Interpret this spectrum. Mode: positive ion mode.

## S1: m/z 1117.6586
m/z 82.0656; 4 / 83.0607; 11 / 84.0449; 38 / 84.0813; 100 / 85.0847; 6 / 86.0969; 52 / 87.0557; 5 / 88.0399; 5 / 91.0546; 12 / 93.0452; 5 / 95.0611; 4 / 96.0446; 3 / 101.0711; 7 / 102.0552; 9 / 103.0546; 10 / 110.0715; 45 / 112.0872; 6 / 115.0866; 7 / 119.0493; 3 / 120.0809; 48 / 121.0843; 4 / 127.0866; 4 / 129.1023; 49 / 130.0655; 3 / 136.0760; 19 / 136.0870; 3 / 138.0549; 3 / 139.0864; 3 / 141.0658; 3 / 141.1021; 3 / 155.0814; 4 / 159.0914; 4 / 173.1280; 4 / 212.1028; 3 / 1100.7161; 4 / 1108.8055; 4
By mass alone: 120.0809 C8H10N+, 115.0866 C5H11N2O+, 103.0546 C8H7+, 102.0552 C4H8NO2+, 101.0711 C4H9N2O+, 91.0546 C7H7+, 87.0557 C3H7N2O+, 86.0969 C5H12N+, 84.0813 C5H10N+, 84.0449 C4H6NO+, 83.0607 C4H7N2+. Often a marker: 120.0809 (phenylalanine immonium), 86.0969 (leucine or isoleucine immonium), 84.0813 (lysine or pipecolate immonium); isomers are possible. No confident formula. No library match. Eluted at 365 s.

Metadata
Species: Golden Syrian hamster
Instrument: Q Exactive Plus
Sample: material: liver; health: uninfected; method: C8 column, positive mode, Q Exactive Plus; treatment: antibiotics
Title: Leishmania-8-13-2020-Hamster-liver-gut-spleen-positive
